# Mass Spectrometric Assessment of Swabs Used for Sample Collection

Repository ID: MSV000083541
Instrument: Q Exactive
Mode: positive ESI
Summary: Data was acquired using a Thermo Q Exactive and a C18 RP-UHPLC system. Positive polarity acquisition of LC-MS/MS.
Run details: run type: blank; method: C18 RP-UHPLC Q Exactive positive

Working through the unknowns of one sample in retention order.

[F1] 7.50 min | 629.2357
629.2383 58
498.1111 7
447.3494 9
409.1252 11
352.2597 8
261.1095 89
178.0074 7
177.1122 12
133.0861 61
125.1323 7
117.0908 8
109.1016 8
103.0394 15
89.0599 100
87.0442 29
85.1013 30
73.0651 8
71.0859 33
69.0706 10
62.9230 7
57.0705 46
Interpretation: By mass alone: 133.0861 C6H13O3+, 125.1323 C9H17+, 117.0908 C6H13O2+, 109.1016 C8H13+, 103.0394 C4H7O3+, 89.0599 C4H9O2+, 87.0442 C4H7O2+, 85.1013 C6H13+, 73.0651 C4H9O+, 71.0859 C5H11+, 57.0705 C4H9+. Possible markers: 133.0861 (polyethylene glycol unit), 89.0599 (polyethylene glycol unit). Tentative formulas, best first: C34H38NaO10+ (84% of fragment height).

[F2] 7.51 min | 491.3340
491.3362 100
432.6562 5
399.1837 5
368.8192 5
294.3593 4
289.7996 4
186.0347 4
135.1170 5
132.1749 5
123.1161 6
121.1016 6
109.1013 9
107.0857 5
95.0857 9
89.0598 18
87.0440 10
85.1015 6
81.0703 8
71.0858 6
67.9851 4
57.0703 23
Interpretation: Best ion formula, uncertain: C29H47O6+. A better scan would help confirm this.
Assigned peaks: m/z 57.0703 C4H9+; m/z 71.0858 C5H11+; m/z 81.0703 C6H9+; m/z 85.1015 C6H13+; m/z 87.0440 C4H7O2+; m/z 95.0857 C7H11+; m/z 107.0857 C8H11+; m/z 109.1013 C8H13+; m/z 121.1016 C9H13+; m/z 123.1161 C9H15+; m/z 135.1170 C10H15+; m/z 491.3362 C29H47O6+ (precursor)

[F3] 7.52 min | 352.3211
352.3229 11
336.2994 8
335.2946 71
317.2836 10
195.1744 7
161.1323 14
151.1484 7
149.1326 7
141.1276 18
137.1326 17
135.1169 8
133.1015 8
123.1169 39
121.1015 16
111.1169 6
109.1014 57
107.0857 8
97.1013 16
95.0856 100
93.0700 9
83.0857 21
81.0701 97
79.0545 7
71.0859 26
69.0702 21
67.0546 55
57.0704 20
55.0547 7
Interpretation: A weak lead: FA 22:3, C22H38O2, [M+NH4]+.
Assigned peaks: m/z 55.0547 C4H7+; m/z 57.0704 C4H9+; m/z 67.0546 C5H7+; m/z 69.0702 C5H9+; m/z 71.0859 C5H11+; m/z 79.0545 C6H7+; m/z 81.0701 C6H9+; m/z 83.0857 C6H11+; m/z 93.0700 C7H9+; m/z 95.0856 C7H11+; m/z 97.1013 C7H13+; m/z 107.0857 C8H11+; m/z 109.1014 C8H13+; m/z 111.1169 C8H15+; m/z 121.1015 C9H13+; m/z 123.1169 C9H15+; m/z 133.1015 C10H13+; m/z 135.1169 C10H15+; m/z 137.1326 C10H17+; m/z 141.1276 C9H17O+; m/z 149.1326 C11H17+; m/z 151.1484 C11H19+; m/z 161.1323 C12H17+; m/z 195.1744 C13H23O+; m/z 317.2836 C22H37O+; m/z 335.2946 C22H39O2+; m/z 352.3229 C22H42NO2+ (precursor)

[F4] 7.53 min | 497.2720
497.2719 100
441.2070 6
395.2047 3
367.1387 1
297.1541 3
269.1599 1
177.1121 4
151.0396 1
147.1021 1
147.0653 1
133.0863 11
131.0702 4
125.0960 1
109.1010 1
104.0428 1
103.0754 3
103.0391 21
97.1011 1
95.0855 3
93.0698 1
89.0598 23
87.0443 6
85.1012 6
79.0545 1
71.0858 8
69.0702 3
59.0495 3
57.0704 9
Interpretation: Ion C24H42NaO9+, likely [M+Na]+ of C24H42O9; structure open. A better scan would help confirm this.
Assigned peaks: m/z 57.0704 C4H9+; m/z 59.0495 C3H7O+; m/z 69.0702 C5H9+; m/z 71.0858 C5H11+; m/z 79.0545 C6H7+; m/z 85.1012 C6H13+; m/z 87.0443 C4H7O2+; m/z 89.0598 C4H9O2+; m/z 93.0698 C7H9+; m/z 95.0855 C7H11+; m/z 97.1011 C7H13+; m/z 103.0391 C4H7O3+; m/z 103.0754 C5H11O2+; m/z 109.1010 C8H13+; m/z 125.0960 C8H13O+; m/z 131.0702 C6H11O3+; m/z 133.0863 C6H13O3+; m/z 147.0653 C6H11O4+; m/z 151.0396 C8H7O3+; m/z 177.1121 C8H17O4+; m/z 269.1599 C11H25O7+; m/z 297.1541 C12H25O8+; m/z 395.2047 C19H32NaO7+; m/z 497.2719 C24H42NaO9+ (precursor)

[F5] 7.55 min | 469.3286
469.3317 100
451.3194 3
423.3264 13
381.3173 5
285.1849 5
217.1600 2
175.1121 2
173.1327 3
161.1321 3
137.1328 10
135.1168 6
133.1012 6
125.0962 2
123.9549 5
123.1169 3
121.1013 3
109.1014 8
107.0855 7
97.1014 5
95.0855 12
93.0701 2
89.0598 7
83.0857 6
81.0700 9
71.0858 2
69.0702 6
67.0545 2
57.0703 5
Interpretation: Best ion formula, uncertain: C30H45O4+. A better scan would help confirm this.
Assigned peaks: m/z 57.0703 C4H9+; m/z 67.0545 C5H7+; m/z 69.0702 C5H9+; m/z 71.0858 C5H11+; m/z 81.0700 C6H9+; m/z 83.0857 C6H11+; m/z 93.0701 C7H9+; m/z 95.0855 C7H11+; m/z 97.1014 C7H13+; m/z 107.0855 C8H11+; m/z 109.1014 C8H13+; m/z 121.1013 C9H13+; m/z 123.1169 C9H15+; m/z 125.0962 C8H13O+; m/z 133.1012 C10H13+; m/z 135.1168 C10H15+; m/z 137.1328 C10H17+; m/z 161.1321 C12H17+; m/z 173.1327 C13H17+; m/z 175.1121 C12H15O+; m/z 285.1849 C19H25O2+; m/z 423.3264 C29H43O2+; m/z 451.3194 C30H43O3+; m/z 469.3317 C30H45O4+ (precursor)

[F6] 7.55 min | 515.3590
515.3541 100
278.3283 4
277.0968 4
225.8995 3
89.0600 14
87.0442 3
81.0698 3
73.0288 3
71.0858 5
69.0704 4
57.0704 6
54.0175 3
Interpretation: By mass alone: 89.0600 C4H9O2+, 87.0442 C4H7O2+, 81.0698 C6H9+, 73.0288 C3H5O2+, 71.0858 C5H11+, 69.0704 C5H9+, 57.0704 C4H9+. Possible markers: 89.0600 (polyethylene glycol unit). Tentative formulas, best first: C29H47N4O4+ (77% of fragment height); C28H51O8+ (69% of fragment height).

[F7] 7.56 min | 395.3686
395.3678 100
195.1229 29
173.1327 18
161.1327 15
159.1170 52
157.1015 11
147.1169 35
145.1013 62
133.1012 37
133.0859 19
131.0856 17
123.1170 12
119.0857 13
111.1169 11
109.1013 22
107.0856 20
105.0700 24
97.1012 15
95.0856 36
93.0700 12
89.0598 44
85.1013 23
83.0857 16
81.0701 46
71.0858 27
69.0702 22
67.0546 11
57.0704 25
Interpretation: Ion C29H47+, likely [M+H-2H2O]+ of C29H50O2; structure open. Likely class: Steroids and steroid derivatives.
Assigned peaks: m/z 57.0704 C4H9+; m/z 67.0546 C5H7+; m/z 69.0702 C5H9+; m/z 71.0858 C5H11+; m/z 81.0701 C6H9+; m/z 83.0857 C6H11+; m/z 85.1013 C6H13+; m/z 93.0700 C7H9+; m/z 95.0856 C7H11+; m/z 97.1012 C7H13+; m/z 105.0700 C8H9+; m/z 107.0856 C8H11+; m/z 109.1013 C8H13+; m/z 111.1169 C8H15+; m/z 119.0857 C9H11+; m/z 123.1170 C9H15+; m/z 131.0856 C10H11+; m/z 133.1012 C10H13+; m/z 145.1013 C11H13+; m/z 147.1169 C11H15+; m/z 157.1015 C12H13+; m/z 159.1170 C12H15+; m/z 161.1327 C12H17+; m/z 173.1327 C13H17+; m/z 395.3678 C29H47+ (precursor)

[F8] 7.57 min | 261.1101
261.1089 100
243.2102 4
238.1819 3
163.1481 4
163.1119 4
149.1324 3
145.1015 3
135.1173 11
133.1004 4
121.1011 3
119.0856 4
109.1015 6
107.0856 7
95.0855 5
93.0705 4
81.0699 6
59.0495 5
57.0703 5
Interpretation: Best ion formula, uncertain: C13H18NaO4+. A better scan would help confirm this.
Assigned peaks: m/z 57.0703 C4H9+; m/z 59.0495 C3H7O+; m/z 81.0699 C6H9+; m/z 93.0705 C7H9+; m/z 95.0855 C7H11+; m/z 107.0856 C8H11+; m/z 109.1015 C8H13+; m/z 119.0856 C9H11+; m/z 121.1011 C9H13+; m/z 133.1004 C10H13+; m/z 135.1173 C10H15+; m/z 145.1015 C11H13+; m/z 149.1324 C11H17+; m/z 163.1119 C11H15O+; m/z 261.1089 C13H18NaO4+ (precursor)

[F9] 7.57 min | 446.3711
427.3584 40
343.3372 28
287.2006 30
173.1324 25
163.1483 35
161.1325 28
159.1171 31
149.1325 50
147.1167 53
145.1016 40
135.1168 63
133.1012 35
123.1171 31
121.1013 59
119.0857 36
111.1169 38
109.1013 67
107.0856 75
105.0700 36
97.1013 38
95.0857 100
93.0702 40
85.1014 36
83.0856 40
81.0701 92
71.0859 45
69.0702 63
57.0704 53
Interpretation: Best ion formula, uncertain: C29H49O3+. The selected precursor is its M+1 isotope peak.

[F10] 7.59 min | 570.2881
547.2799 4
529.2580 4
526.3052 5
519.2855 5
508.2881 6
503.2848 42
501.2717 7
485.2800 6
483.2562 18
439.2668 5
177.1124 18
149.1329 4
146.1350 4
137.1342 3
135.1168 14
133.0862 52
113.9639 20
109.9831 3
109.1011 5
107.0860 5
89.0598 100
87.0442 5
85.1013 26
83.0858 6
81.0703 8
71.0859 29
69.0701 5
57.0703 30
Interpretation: By mass alone: 135.1168 C10H15+, 133.0862 C6H13O3+, 89.0598 C4H9O2+, 85.1013 C6H13+, 83.0858 C6H11+, 81.0703 C6H9+, 71.0859 C5H11+, 57.0703 C4H9+. Possible markers: 133.0862 (polyethylene glycol unit), 89.0598 (polyethylene glycol unit).

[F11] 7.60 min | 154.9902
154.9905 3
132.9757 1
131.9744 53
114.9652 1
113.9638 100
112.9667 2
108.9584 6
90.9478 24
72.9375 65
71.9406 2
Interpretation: Reads as inorganic or metal-containing ion.

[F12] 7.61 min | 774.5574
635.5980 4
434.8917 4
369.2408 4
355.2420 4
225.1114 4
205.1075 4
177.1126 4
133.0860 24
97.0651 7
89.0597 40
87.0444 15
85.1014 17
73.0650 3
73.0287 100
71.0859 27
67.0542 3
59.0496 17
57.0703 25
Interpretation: Best ion formula, uncertain: C38H80NO14+.
Assigned peaks: m/z 57.0703 C4H9+; m/z 59.0496 C3H7O+; m/z 71.0859 C5H11+; m/z 73.0287 C3H5O2+; m/z 85.1014 C6H13+; m/z 87.0444 C4H7O2+; m/z 89.0597 C4H9O2+; m/z 97.0651 C6H9O+; m/z 133.0860 C6H13O3+; m/z 177.1126 C8H17O4+; m/z 355.2420 C27H31+
Structure candidates for C38H76O14 [M+NH4]+, most likely first: CCCCCCCCCCCCCOCCOCCOCCOCCOCCOCCOCCOCCOCCOCCOCCOCCOC=O (in silico) (8%); CCCCCCCCCCCCCOCCOCCOCCOCCOCCOCCOCCOCCOCCOCCOCCOCCC(=O)O (4%); something else (88%)

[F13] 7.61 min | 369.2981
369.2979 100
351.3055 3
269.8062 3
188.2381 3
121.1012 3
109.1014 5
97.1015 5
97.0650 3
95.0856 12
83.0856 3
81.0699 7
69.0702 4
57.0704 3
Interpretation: By mass alone: 121.1012 C9H13+, 109.1014 C8H13+, 97.1015 C7H13+, 97.0650 C6H9O+, 95.0856 C7H11+, 83.0856 C6H11+, 81.0699 C6H9+, 69.0702 C5H9+, 57.0704 C4H9+. Tentative formulas, best first: C22H41O4+ (78% of fragment height).

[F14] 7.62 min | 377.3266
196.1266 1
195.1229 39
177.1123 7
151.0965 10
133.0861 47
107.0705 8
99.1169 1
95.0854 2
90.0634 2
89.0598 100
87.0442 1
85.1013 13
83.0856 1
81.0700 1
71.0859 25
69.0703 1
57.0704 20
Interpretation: Tentatively 2-[2-[2-(2-tridecoxyethoxy)ethoxy]ethoxy]ethanol, CCCCCCCCCCCCCOCCOCCOCCOCCO or a related isomer (C21H44O5, [M+H]+). Likely class: Organooxygen compounds.
Assigned peaks: m/z 57.0704 C4H9+; m/z 71.0859 C5H11+; m/z 85.1013 C6H13+; m/z 107.0705 C4H11O3+; m/z 151.0965 C6H15O4+; m/z 195.1229 C8H19O5+
Structure candidates for C21H44O5 [M+H]+, most likely first: 2-[2-[2-(2-tridecoxyethoxy)ethoxy]ethoxy]ethanol, CCCCCCCCCCCCCOCCOCCOCCOCCO (58%); something else (42%)

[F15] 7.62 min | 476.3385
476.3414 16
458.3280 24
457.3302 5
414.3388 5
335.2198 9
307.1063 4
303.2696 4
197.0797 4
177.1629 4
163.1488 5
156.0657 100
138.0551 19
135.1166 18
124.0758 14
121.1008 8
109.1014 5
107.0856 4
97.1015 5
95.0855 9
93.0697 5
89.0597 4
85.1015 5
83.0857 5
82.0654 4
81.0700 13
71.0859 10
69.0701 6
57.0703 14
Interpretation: Precursor loses H2O to 458.3280. Tentative formulas, best first: C28H46NO5+ (89% of fragment height); C25H50NO5S+ (85% of fragment height). If C28H46NO5+: main product ions: 458.3280 C28H44NO4+, 303.2696 C21H35O+, 177.1629 C13H21+, 163.1488 C12H19+, 156.0657 C7H10NO3+, 138.0551 C7H8NO2+, 135.1166 C10H15+, 124.0758 C7H10NO+, 121.1008 C9H13+, 109.1014 C8H13+, 107.0856 C8H11+, 97.1015 C7H13+, 95.0855 C7H11+, 93.0697 C7H9+, 85.1015 C6H13+, 83.0857 C6H11+, 81.0700 C6H9+, 71.0859 C5H11+, 69.0701 C5H9+, 57.0703 C4H9+.

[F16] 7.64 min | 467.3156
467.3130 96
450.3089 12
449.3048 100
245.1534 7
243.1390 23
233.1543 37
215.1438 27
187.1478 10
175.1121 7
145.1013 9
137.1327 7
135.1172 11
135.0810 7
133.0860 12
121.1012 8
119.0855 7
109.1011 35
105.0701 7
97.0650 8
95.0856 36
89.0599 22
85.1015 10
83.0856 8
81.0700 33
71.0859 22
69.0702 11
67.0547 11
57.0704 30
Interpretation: Precursor loses H2O to 449.3048. By mass alone: 145.1013 C11H13+, 137.1327 C10H17+, 135.1172 C10H15+, 135.0810 C9H11O+, 133.0860 C6H13O3+, 121.1012 C9H13+, 119.0855 C9H11+, 109.1011 C8H13+, 105.0701 C8H9+, 97.0650 C6H9O+, 95.0856 C7H11+, 89.0599 C4H9O2+, 85.1015 C6H13+, 83.0856 C6H11+, 81.0700 C6H9+, 71.0859 C5H11+, 69.0702 C5H9+, 67.0547 C5H7+, 57.0704 C4H9+. Possible markers: 89.0599 (polyethylene glycol unit).

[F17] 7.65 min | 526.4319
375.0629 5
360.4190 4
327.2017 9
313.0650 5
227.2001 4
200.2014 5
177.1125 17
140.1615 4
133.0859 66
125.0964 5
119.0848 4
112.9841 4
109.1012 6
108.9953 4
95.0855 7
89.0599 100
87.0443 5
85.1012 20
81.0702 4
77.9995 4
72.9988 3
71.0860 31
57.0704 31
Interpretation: Tentatively CCCCCCCCCCCCCOCCOCCOCCOCCOCCOCCOCCO or a related isomer (C27H56O8, [M+NH4]+). Likely class: Organooxygen compounds.
Assigned peaks: m/z 57.0704 C4H9+; m/z 71.0860 C5H11+; m/z 81.0702 C6H9+; m/z 85.1012 C6H13+; m/z 87.0443 C4H7O2+; m/z 95.0855 C7H11+; m/z 109.1012 C8H13+; m/z 125.0964 C8H13O+; m/z 200.2014 C12H26NO+; m/z 227.2001 C14H27O2+; m/z 327.2017 C14H31O8+
Structure candidates for C27H56O8 [M+NH4]+, most likely first: CCCCCCCCCCCCCOCCOCCOCCOCCOCCOCCOCCO (69%); CC(C)CCCCCCCCCCOCCOCCOCCOCCOCCOCCOCCO (4%); something else (27%)

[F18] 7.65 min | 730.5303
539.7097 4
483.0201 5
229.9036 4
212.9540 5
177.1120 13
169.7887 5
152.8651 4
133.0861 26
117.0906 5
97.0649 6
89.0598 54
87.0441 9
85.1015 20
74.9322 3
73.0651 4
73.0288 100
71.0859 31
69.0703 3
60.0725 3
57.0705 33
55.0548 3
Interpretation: Best ion formula, uncertain: C36H76NO13+. This spectrum alone may not be enough to confirm it.
Assigned peaks: m/z 57.0705 C4H9+; m/z 71.0859 C5H11+; m/z 73.0288 C3H5O2+; m/z 85.1015 C6H13+; m/z 87.0441 C4H7O2+; m/z 89.0598 C4H9O2+; m/z 97.0649 C6H9O+; m/z 117.0906 C6H13O2+; m/z 133.0861 C6H13O3+; m/z 177.1120 C8H17O4+

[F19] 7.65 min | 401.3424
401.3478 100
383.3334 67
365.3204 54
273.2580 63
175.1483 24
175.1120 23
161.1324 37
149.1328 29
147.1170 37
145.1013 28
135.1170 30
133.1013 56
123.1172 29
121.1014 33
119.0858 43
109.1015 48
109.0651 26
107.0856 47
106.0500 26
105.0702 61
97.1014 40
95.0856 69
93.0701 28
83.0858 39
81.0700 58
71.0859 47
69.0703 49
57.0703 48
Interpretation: Precursor loses H2O to 383.3334. By mass alone: 161.1324 C12H17+, 149.1328 C11H17+, 147.1170 C11H15+, 145.1013 C11H13+, 135.1170 C10H15+, 133.1013 C10H13+, 123.1172 C9H15+, 121.1014 C9H13+, 119.0858 C9H11+, 109.1015 C8H13+, 109.0651 C7H9O+, 107.0856 C8H11+, 106.0500 C3H8NO3+, 105.0702 C8H9+, 97.1014 C7H13+, 95.0856 C7H11+, 93.0701 C7H9+, 83.0858 C6H11+, 81.0700 C6H9+, 71.0859 C5H11+, 69.0703 C5H9+, 57.0703 C4H9+.
